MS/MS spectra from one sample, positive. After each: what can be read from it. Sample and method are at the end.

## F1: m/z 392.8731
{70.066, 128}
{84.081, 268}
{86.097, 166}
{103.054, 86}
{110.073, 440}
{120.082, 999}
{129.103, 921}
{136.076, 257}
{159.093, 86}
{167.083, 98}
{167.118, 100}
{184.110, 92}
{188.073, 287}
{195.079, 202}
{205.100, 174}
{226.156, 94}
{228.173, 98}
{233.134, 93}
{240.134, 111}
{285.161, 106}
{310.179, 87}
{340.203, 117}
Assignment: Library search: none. No confident formula. Small ions: 167.118 C9H15N2O+, 103.054 C8H7+. tR 179 s.

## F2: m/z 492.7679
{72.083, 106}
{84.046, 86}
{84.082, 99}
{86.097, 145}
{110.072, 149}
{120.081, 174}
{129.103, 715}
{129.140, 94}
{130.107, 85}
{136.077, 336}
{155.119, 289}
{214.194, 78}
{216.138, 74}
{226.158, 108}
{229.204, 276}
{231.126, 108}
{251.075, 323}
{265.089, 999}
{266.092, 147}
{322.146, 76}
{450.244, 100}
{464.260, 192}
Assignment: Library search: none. No confident formula. tR 179 s.

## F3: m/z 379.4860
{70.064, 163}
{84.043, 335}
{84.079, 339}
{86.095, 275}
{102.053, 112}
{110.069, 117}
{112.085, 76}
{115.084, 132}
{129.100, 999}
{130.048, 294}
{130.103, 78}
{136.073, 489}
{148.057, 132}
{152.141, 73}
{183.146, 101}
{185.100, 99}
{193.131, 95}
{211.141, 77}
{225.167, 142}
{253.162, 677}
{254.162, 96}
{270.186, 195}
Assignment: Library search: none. No confident formula. Small ions: 102.053 C4H8NO2+, 86.095 C5H12N+, 84.079 C5H10N+, 70.064 C4H8N+. Commonly read as 86.095 (leucine or isoleucine immonium), 84.079 (lysine or pipecolate immonium), 70.064 (proline immonium), though other structures fit. tR 188 s.

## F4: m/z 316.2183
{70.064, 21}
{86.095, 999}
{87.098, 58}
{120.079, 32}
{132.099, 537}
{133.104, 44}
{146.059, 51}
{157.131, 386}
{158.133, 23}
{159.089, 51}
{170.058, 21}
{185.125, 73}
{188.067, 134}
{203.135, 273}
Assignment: Ion formula probably C15H30N3O4+. A better scan would help confirm this. tR 190 s.

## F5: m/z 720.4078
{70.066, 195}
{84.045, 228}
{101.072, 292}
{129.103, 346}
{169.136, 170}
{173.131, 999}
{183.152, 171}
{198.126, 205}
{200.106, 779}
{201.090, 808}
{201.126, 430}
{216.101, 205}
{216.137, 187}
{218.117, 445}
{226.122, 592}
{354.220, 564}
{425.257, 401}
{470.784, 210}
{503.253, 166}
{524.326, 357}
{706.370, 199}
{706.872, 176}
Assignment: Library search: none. Tentative formulas, best first: C42H58NO9+ 0.08. Small ions: 173.131 C13H17+. tR 206 s.

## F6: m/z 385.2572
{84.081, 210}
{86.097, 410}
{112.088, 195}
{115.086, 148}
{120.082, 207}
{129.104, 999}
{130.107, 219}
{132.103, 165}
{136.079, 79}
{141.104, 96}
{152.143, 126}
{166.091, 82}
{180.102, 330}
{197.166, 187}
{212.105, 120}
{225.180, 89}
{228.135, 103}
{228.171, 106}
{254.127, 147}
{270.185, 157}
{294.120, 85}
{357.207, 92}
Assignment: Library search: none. No confident formula. Small ions: 152.143 C10H18N+, 115.086 C5H11N2O+. tR 208 s.

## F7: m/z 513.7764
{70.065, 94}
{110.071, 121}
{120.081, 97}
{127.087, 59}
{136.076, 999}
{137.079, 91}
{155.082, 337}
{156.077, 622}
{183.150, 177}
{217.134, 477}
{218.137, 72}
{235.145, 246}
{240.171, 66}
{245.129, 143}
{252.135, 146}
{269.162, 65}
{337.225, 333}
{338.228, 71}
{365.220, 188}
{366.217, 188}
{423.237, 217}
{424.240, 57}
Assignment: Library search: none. No confident formula. Small ions: 136.076 C8H10NO+, 127.087 C6H11N2O+, 70.065 C4H8N+. Commonly read as 136.076 (tyrosine immonium), though other structures fit. tR 212 s.

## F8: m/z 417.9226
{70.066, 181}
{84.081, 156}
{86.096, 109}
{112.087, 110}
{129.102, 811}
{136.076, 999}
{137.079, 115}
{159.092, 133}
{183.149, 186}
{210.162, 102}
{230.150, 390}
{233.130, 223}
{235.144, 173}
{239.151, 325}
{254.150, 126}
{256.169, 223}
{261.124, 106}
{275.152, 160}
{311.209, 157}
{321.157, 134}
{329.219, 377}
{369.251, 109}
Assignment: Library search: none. No confident formula. Small ions: 86.096 C5H12N+, 84.081 C5H10N+, 70.066 C4H8N+. Commonly read as 84.081 (lysine or pipecolate immonium), 70.066 (proline immonium), though other structures fit. tR 213 s.

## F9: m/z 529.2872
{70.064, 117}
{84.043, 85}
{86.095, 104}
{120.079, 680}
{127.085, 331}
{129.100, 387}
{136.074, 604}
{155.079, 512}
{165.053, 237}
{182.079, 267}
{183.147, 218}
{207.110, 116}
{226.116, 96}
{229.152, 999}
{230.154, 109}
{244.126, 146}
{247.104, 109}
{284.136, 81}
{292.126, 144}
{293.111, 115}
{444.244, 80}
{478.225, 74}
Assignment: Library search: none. Tentative formulas, best first: C29H41N2O7+ 0.14. Small ions: 86.095 C5H12N+, 70.064 C4H8N+. tR 222 s.

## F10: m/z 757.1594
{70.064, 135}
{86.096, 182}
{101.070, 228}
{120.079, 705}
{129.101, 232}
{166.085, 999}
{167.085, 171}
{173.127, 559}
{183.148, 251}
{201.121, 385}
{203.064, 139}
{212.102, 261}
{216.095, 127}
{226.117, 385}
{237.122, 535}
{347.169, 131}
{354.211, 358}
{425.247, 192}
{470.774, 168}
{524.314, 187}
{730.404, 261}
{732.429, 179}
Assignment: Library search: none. No confident formula. Small ions: 101.070 C4H9N2O+, 86.096 C5H12N+, 70.064 C4H8N+. Commonly read as 86.096 (leucine or isoleucine immonium), though other structures fit. tR 224 s.

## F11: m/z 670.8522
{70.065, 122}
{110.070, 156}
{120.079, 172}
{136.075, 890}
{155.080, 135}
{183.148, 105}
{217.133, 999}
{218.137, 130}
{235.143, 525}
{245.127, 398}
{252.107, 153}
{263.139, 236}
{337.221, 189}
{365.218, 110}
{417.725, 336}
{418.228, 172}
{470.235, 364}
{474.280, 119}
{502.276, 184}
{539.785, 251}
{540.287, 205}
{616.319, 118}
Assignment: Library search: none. No confident formula. Small ions: 70.065 C4H8N+. tR 225 s.

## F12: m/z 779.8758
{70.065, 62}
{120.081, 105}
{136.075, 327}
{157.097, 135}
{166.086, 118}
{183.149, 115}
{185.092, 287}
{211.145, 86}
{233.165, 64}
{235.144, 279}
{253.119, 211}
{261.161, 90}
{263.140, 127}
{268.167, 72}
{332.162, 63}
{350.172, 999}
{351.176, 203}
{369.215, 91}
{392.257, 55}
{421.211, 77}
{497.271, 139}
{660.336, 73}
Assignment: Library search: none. No confident formula. Small ions: 136.075 C8H10NO+, 70.065 C4H8N+. Commonly read as 136.075 (tyrosine immonium), though other structures fit. tR 227 s.

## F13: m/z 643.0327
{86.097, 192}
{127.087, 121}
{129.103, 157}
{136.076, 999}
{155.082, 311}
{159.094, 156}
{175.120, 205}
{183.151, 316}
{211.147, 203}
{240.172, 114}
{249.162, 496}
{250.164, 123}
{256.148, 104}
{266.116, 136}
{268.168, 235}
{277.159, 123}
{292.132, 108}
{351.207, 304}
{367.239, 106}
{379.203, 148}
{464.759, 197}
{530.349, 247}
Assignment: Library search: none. No confident formula. Small ions: 86.097 C5H12N+. Commonly read as 86.097 (leucine or isoleucine immonium), though other structures fit. tR 229 s.

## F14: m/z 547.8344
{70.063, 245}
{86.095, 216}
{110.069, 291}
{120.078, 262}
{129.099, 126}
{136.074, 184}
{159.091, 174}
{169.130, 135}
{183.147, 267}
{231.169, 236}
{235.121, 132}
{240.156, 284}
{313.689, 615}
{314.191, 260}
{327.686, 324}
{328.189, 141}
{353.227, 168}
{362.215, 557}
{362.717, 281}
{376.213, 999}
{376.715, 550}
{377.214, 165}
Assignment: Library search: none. No confident formula. Small ions: 86.095 C5H12N+. Commonly read as 86.095 (leucine or isoleucine immonium), though other structures fit. tR 246 s.

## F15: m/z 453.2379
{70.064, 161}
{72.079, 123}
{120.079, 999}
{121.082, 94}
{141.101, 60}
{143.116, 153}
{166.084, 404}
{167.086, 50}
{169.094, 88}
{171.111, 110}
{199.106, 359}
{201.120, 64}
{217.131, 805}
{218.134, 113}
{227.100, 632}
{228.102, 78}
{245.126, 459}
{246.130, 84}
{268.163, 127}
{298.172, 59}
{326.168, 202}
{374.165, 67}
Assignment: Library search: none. No confident formula. Small ions: 72.079 C4H10N+, 70.064 C4H8N+. Commonly read as 70.064 (proline immonium), though other structures fit. tR 250 s.

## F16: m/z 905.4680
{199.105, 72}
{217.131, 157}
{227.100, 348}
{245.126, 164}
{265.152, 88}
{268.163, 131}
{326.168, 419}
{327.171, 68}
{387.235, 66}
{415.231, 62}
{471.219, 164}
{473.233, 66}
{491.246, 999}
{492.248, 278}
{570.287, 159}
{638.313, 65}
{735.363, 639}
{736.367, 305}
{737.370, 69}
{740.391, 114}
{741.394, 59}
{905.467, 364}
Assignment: Main product ions: 268.163 C13H22N3O3+, 245.126 C14H17N2O2+, 217.131 C13H17N2O+. Likely CC(NC(=O)C(N)C(C)C)C(=O)N1CCCC1C(=O)NC(Cc1ccccc1)C(=O)N1CCCC1C(=O)NC(CCC(=O)O)C(=O)NC(C(=O)NC(Cc1ccccc1)C(=O)O)C(C)C or a close isomer (C46H64N8O11, [M+H]+). tR 250 s.
Chance of each structure for C46H64N8O11 [M+H]+: CC(NC(=O)C(N)C(C)C)C(=O)N1CCCC1C(=O)NC(Cc1ccccc1)C(=O)N1CCCC1C(=O)NC(CCC(=O)O)C(=O)NC(C(=O)NC(Cc1ccccc1)C(=O)O)C(C)C, p=0.78 | not listed, p=0.22

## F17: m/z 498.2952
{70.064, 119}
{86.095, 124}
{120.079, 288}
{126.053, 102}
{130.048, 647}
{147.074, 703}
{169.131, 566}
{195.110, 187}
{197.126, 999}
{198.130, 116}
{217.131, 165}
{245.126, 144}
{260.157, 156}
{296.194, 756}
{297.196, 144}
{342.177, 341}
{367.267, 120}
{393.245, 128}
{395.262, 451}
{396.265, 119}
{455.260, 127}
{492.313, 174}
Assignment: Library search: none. No confident formula. Small ions: 147.074 C5H11N2O3+, 86.095 C5H12N+, 70.064 C4H8N+. tR 251 s.

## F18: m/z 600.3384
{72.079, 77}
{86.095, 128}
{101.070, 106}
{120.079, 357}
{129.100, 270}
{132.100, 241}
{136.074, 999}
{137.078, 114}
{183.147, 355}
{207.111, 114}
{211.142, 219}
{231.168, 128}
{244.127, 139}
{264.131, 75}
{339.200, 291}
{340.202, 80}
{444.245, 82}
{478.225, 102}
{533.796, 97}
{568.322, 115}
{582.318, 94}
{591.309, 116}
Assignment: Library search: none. No confident formula. Small ions: 101.070 C4H9N2O+, 86.095 C5H12N+, 72.079 C4H10N+. tR 251 s.

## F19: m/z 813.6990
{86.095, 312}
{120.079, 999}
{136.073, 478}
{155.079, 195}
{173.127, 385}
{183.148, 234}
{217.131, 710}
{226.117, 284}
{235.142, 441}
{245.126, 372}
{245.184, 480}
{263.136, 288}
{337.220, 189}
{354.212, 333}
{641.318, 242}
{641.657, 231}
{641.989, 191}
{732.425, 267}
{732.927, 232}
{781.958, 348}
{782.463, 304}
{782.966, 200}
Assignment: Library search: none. No confident formula. Small ions: 86.095 C5H12N+. Commonly read as 86.095 (leucine or isoleucine immonium), though other structures fit. tR 254 s.

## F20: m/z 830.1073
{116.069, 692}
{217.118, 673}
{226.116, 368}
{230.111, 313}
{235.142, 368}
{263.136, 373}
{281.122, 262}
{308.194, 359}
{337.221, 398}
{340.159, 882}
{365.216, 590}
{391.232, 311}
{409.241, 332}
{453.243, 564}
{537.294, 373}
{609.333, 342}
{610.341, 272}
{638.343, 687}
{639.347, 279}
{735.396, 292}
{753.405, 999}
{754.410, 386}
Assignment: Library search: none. No confident formula. Small ions: 116.069 C5H10NO2+. tR 256 s.

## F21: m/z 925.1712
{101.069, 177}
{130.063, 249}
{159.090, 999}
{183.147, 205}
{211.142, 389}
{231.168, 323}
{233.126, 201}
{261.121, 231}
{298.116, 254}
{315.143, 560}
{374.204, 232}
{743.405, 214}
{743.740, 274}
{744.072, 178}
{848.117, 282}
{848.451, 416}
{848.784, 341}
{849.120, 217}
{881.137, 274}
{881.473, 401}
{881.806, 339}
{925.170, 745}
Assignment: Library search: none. No confident formula. Small ions: 101.069 C4H9N2O+. tR 259 s.

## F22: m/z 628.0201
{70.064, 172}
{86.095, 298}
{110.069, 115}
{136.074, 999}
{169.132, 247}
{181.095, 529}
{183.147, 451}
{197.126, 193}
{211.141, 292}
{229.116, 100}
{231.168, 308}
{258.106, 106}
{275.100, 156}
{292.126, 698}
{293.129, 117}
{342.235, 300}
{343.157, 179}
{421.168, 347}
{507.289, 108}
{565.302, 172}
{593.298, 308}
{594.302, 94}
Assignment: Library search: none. No confident formula. Small ions: 86.095 C5H12N+, 70.064 C4H8N+. Commonly read as 86.095 (leucine or isoleucine immonium), 70.064 (proline immonium), though other structures fit. tR 264 s.

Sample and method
Source: Mus musculus
Acquired on: impact
Method: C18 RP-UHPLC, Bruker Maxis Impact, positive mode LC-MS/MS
Tags: GNPS, Metabolomics, mus musculus
